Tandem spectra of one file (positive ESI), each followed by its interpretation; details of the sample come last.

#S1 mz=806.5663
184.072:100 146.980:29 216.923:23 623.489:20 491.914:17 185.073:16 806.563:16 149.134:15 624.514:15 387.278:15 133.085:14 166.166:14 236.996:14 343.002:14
C46H81NO8P+; most likely C46H80NO8P as [M+H]+. No structure assigned. RT 9.5 min.

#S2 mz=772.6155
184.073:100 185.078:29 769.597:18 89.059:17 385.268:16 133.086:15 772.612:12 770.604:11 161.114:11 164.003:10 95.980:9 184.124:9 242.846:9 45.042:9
A weak lead: PC O-36:2, C44H86NO7P, [M+H]+. This scan alone may not settle the call. RT 9.8 min.
Annotated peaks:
772.612: C44H87NO7P+ precursor
385.268: C18H42O6P+
184.073: C5H15NO4P+

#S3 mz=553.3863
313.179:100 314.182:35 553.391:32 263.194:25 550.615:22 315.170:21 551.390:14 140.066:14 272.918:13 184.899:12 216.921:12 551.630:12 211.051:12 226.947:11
Tentatively vitamin e succinate, Cc1c(C)c2c(c(C)c1OC(=O)CCC(=O)O)CCC(C)(CCCC(C)CCCC(C)CCCC(C)C)O2 or a related isomer (C33H54O5, [M+Na]+). RT 10.8 min.

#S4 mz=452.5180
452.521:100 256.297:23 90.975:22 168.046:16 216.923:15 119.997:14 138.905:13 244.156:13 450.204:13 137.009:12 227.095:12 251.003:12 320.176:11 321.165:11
Ion formula probably C31H66N+. This scan alone may not settle the call. Some main peaks are unassigned, so the spectrum may be mixed. RT 12.1 min.

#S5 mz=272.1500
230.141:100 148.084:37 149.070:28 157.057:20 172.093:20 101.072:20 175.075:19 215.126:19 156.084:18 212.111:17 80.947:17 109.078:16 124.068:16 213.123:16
Formula: undetermined. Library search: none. RT 13.0 min.

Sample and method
Organism: Homo sapiens
Mass spectrometer: maXis
Study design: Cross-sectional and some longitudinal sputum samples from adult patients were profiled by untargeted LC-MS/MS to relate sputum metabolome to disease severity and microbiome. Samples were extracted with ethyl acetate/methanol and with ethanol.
Material: sputum
Method: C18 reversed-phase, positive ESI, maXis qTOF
Title: Cross Sectional CF Sputum Samples
Accession: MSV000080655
